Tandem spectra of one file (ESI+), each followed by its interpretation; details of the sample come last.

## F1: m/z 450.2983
450.2957	100.0% C22H45NO6P+ (precursor)
278.2849	20.0% C19H36N+
432.2886	12.0% C22H43NO5P+ (H2O lost)
296.2944	9.6% C19H38NO+
88.1128	6.9% C5H14N+
391.2646	6.2%
85.0299	4.0%
432.2670	3.5%
376.2617	2.8% C19H39NO4P+ (C3H6O2 lost)
157.0425	1.7%
390.2748	1.4% C20H41NO4P+ (C2H4O2 lost)
407.2631	1.1%
433.1310	0.9%
415.3177	0.9%
289.2531	0.8% C20H33O+
135.1142	0.8%
109.1019	0.8%
Identity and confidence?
Ion formula probably C22H45NO6P+. Observed at 1.8 min.

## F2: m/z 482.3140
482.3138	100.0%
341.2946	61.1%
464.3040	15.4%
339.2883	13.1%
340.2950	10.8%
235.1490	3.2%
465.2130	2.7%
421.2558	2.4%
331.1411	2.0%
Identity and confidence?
The ion is C23H47NO7P+. Likely class: Glycerophospholipids. The selected precursor is its M+2 isotope peak. Observed at 1.9 min.

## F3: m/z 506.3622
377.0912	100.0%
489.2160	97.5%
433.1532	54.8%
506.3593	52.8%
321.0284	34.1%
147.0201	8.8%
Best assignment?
Ion formula probably C26H53NO6P+. Some main peaks are unassigned, so the spectrum may be mixed. Observed at 2.1 min.

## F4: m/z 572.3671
572.3708	100.0% C30H55NO7P+ (precursor)
184.0734	13.0% C5H15NO4P+
554.3595	3.4% C30H53NO6P+ (H2O lost)
513.2516	2.1%
104.1077	1.7% C5H14NO+
513.2755	1.6%
372.2336	1.5%
467.2508	1.4%
373.2316	1.3%
146.9813	1.1%
554.3869	1.0%
389.2824	0.8%
526.3360	0.8%
177.1120	0.7%
371.2180	0.6% C16H36O7P+
555.4361	0.6%
133.0873	0.6%
367.2906	0.6%
125.0005	0.5% C2H6O4P+
Identity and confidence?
Tentatively the lipid LPC 22:4 (C30H54NO7P, [M+H]+). This scan alone may not settle the call. Observed at 1.8 min.

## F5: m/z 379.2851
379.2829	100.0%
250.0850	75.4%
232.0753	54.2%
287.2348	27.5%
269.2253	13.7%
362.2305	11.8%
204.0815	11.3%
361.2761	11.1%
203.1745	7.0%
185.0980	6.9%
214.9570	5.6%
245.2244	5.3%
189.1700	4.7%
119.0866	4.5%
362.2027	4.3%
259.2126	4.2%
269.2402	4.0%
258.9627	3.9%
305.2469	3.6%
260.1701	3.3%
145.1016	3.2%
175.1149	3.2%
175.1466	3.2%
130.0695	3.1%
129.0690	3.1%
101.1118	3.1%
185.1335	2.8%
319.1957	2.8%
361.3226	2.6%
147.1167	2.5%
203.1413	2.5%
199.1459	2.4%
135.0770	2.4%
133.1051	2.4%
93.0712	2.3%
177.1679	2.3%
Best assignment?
Ion formula probably C23H39O4+. This scan alone may not settle the call. Observed at 2.1 min.

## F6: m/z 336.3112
151.0959	100.0% C6H15O4+
319.2856	42.7% C18H39O4+ (NH3 lost)
336.3122	37.3% C18H42NO4+ (precursor)
89.0611	20.3%
133.0854	6.7%
Which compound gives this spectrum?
Likely Triethylene Glycol Monododecyl Ether, CCCCCCCCCCCCOCCOCCOCCO or a close isomer (C18H38O4, [M+NH4]+). Likely class: Organooxygen compounds. Observed at 1.9 min.
Possible structures for C18H38O4 [M+NH4]+ (probability): Triethylene Glycol Monododecyl Ether, CCCCCCCCCCCCOCCOCCOCCO: 0.80 | 2-[2-[2-(10-methylundecoxy)ethoxy]ethoxy]ethanol, CC(C)CCCCCCCCCOCCOCCOCCO: 0.03 | something else: 0.17

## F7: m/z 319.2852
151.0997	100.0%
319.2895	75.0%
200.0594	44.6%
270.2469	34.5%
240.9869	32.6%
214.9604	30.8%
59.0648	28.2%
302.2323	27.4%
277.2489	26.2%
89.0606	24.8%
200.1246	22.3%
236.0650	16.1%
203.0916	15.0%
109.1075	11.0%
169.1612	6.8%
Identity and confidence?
Ion formula probably C18H39O4+. This scan alone may not settle the call. Observed at 1.9 min.

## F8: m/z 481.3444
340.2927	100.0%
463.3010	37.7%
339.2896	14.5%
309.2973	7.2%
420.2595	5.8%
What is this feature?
Ion formula probably C24H51NO6P+. The selected precursor is its M+1 isotope peak. Observed at 1.9 min.

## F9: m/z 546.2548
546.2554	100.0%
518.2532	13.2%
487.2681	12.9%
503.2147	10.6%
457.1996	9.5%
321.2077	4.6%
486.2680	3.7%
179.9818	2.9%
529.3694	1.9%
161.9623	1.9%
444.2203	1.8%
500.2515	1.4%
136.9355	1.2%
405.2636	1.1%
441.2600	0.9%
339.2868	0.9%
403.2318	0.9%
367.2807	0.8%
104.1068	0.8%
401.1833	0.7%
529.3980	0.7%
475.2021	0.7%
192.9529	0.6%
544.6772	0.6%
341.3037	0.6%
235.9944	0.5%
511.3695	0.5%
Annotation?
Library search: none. Formula: undetermined. Neutral losses: CH2O2 to 500.2515. Low-mass fragments fit 104.1068 C5H14NO+. Observed at 2.0 min.

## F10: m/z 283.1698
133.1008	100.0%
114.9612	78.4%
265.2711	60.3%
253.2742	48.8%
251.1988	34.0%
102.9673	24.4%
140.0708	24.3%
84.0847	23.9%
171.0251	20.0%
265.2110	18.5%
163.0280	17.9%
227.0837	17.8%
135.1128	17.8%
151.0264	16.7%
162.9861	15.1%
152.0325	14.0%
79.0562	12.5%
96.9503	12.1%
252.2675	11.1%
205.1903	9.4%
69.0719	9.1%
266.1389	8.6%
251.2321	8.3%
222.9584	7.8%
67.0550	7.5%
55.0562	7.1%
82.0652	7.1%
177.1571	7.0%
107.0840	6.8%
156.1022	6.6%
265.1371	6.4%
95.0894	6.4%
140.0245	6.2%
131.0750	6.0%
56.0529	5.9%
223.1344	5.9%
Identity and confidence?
Ion formula probably C19H23O2+. This scan alone may not settle the call. Observed at 2.0 min.

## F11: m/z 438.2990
438.2973	100.0% C21H45NO6P+ (precursor)
239.1486	55.7%
266.2845	43.1% C18H36N+
421.3529	26.5%
284.2947	22.9% C18H38NO+
420.2866	22.5% C21H43NO5P+ (H2O lost)
133.0859	13.4%
89.0607	7.8%
364.2620	5.3% C18H39NO4P+ (C3H6O2 lost)
177.1119	3.9%
395.2560	2.4% C19H40O6P+ (C2H5N lost)
195.1218	2.2%
155.0090	1.8%
What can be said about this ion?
Ion formula probably C21H45NO6P+. Observed at 2.1 min.

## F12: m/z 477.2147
435.1700	100.0% C19H33O7P2+ (C3H6 lost)
477.2130	83.3% C22H39O7P2+ (precursor)
229.0026	50.5% C5H11O6P2+
183.0410	20.9%
379.1047	12.1% C15H25O7P2+ (C7H14 lost)
165.0307	11.1% C5H10O4P+
117.0091	4.9%
147.0199	4.6% C5H8O3P+
417.1632	3.8%
Annotation?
Ion formula probably C22H39O7P2+. Likely class: Benzene and substituted derivatives. Observed at 1.8 min.

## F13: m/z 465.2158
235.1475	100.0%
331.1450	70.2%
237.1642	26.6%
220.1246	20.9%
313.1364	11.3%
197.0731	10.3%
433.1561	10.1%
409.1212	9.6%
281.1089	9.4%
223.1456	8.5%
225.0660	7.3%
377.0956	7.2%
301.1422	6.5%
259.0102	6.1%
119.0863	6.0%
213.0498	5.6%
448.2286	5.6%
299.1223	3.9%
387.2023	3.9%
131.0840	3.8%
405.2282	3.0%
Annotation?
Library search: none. Tentative formulas, best first: C22H33N4O5S+ (score 0.10, explains 74%). Low-mass fragments fit 119.0863 C9H11+. Observed at 1.9 min.

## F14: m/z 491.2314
435.1703	100.0% C19H33O7P2+ (C4H8 lost)
229.0029	34.3% C5H11O6P2+
491.2305	26.2% C23H41O7P2+ (precursor)
183.0416	14.0%
379.1072	8.3% C15H25O7P2+
165.0305	6.4% C5H10O4P+
147.0196	3.5%
117.0114	3.2%
Annotation?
Ion formula probably C23H41O7P2+. Likely class: Benzene and substituted derivatives. Observed at 2.0 min.

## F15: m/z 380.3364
195.1227	100.0% C8H19O5+
363.3112	75.6% C20H43O5+ (NH3 lost)
380.3366	54.3% C20H46NO5+ (precursor)
133.0854	19.3%
89.0606	16.7%
102.1282	8.2%
177.1145	5.1%
151.0967	3.9%
Which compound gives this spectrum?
Likely 3,6,9,12-Tetraoxatetracosan-1-ol, CCCCCCCCCCCCOCCOCCOCCOCCO or a close isomer (C20H42O5, [M+NH4]+). Likely class: Organooxygen compounds. Observed at 1.8 min.
Possible structures for C20H42O5 [M+NH4]+ (probability): 3,6,9,12-Tetraoxatetracosan-1-ol, CCCCCCCCCCCCOCCOCCOCCOCCO: 0.79 | 2-[2-[2-[2-(3-methylundecoxy)ethoxy]ethoxy]ethoxy]ethanol, CCCCCCCCC(C)CCOCCOCCOCCOCCO: 0.04 | something else: 0.17

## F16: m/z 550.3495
550.3497	100.0% C27H53NO8P+ (precursor)
184.0720	52.9% C9H12O4+•
59.0619	17.0%
533.2911	11.5%
435.1712	8.6%
272.2526	3.4%
119.0858	3.3% C9H11+
436.1758	3.2%
229.0017	2.8%
548.5415	2.4%
491.2360	2.0%
237.1615	1.8%
60.0645	1.8%
What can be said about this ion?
Ion formula probably C27H53NO8P+. Likely class: Glycerophospholipids. This scan alone may not settle the call. Observed at 1.9 min.

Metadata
Organism or sample type: Mus musculus
Treatment: high-fat diet plus streptozotocin
Strain: C57BL/6
Time: 24 weeks of age
Material: sciatic nerve
Study: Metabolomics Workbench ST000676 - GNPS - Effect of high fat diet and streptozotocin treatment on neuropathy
